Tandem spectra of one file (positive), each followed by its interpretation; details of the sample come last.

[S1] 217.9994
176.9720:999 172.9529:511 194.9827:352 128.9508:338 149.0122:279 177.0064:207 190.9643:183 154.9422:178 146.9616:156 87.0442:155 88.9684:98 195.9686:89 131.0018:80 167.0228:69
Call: Reads as inorganic or metal-containing ion. Estimated probability 0.80. Retention time: 7.9 min.

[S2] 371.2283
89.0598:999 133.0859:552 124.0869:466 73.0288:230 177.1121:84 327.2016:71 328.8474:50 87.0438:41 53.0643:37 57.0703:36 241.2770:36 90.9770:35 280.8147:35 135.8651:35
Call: [M+H]+ of C16H34O9; best candidate, uncertain: Octaethylene glycol, OCCOCCOCCOCCOCCOCCOCCOCCO. Likely class: Organooxygen compounds. Estimated probability 0.63. Retention time: 7.9 min.
Possible structures for C16H34O9 [M+H]+ (probability): Octaethylene glycol, OCCOCCOCCOCCOCCOCCOCCOCCO 63% | not listed 37%
Fragment ions: m/z 73.0288 C3H5O2+ | m/z 87.0438 C4H7O2+ | m/z 89.0598 C4H9O2+ | m/z 133.0859 C6H13O3+ | m/z 177.1121 C8H17O4+ | m/z 327.2016 C14H31O8+ loss of C2H4O

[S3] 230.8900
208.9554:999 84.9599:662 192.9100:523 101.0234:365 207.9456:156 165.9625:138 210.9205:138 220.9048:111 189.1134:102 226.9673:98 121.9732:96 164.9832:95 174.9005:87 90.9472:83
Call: Reads as inorganic or metal-containing ion. A better scan would help confirm this. Estimated probability 0.78. Retention time: 7.9 min.

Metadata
Species: Homo sapiens
Acquired on: Q Exactive
Study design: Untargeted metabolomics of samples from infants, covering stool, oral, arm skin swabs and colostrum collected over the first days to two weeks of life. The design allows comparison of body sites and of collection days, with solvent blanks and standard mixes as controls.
Extract: ethanol-water (9:1)
Method: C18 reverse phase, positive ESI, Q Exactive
Material: feces
Time: day 2
